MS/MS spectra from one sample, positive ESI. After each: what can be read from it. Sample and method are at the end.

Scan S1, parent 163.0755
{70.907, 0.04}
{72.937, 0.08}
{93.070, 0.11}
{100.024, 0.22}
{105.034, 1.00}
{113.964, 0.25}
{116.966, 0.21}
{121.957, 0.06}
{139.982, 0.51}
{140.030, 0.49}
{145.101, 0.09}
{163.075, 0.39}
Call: Composition C10H11O2+; not identified further. Retention 4.4 min.

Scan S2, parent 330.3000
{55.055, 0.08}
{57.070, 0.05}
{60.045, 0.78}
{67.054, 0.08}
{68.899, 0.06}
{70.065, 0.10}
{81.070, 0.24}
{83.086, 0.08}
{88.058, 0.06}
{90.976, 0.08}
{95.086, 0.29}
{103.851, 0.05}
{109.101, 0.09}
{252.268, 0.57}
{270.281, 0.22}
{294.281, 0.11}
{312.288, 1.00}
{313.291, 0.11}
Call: Composition C19H40NO3+; not identified further. Class: Sphingolipids. Retention 6.6 min.
Assigned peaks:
- 252.268: C17H34N+ loss of C2H6O3
- 109.101: C8H13+
- 95.086: C7H11+
- 83.086: C6H11+
- 81.070: C6H9+
- 70.065: C4H8N+
- 67.054: C5H7+
- 60.045: C2H6NO+
- 57.070: C4H9+
- 55.055: C4H7+

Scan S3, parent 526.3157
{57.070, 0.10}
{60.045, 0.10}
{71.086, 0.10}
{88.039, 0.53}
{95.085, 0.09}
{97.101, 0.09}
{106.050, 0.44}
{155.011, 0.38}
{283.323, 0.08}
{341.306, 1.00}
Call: A weak lead: LPS 18:0, C24H48NO9P, [M+H]+. Retention 6.8 min.
Assigned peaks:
- 341.306: C21H41O3+
- 155.011: C3H8O5P+
- 106.050: C3H8NO3+
- 97.101: C7H13+
- 95.085: C7H11+
- 88.039: C3H6NO2+
- 71.086: C5H11+
- 60.045: C2H6NO+
- 57.070: C4H9+

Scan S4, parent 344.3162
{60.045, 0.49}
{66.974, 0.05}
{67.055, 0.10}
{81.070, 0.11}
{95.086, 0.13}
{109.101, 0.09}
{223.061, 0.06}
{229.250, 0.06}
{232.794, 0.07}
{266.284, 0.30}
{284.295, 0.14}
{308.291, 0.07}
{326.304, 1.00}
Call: Composition C20H42NO3+; not identified further. Class: Sphingolipids. Retention 7.0 min.
Assigned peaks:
- 284.295: C18H38NO+ loss of C2H4O2
- 266.284: C18H36N+ loss of C2H6O3
- 109.101: C8H13+
- 95.086: C7H11+
- 81.070: C6H9+
- 67.055: C5H7+
- 60.045: C2H6NO+

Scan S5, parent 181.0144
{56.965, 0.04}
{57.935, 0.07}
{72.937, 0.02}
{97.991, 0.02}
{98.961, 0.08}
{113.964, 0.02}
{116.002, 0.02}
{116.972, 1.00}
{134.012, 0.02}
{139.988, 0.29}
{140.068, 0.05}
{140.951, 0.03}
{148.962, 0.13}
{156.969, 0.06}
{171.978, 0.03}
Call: Reads as inorganic or metal-containing ion. Retention 7.5 min.

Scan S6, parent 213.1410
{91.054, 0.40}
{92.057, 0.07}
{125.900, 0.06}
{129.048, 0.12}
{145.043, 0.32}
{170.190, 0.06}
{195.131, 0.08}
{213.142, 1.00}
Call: Reads as inorganic or metal-containing ion. This scan alone may not settle the call. Retention 11.8 min.

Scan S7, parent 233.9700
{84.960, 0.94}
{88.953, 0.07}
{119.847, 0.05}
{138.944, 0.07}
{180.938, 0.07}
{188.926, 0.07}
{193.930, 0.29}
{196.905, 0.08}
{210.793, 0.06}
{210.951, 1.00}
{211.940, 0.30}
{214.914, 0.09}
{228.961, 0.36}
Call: Reads as inorganic or metal-containing ion. Retention 12.0 min.

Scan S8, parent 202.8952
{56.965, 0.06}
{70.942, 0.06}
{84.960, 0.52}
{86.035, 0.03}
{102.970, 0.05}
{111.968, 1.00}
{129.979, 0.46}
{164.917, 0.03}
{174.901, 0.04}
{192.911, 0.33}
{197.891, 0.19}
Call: Reads as inorganic or metal-containing ion. Retention 12.0 min.

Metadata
Organism or sample type: Rattus
Instrument: Q Exactive
Preparation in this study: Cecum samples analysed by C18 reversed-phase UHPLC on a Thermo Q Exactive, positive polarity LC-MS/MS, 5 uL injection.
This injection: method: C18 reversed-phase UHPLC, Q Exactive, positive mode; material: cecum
Data set: SEED - Rat Cecum
Repository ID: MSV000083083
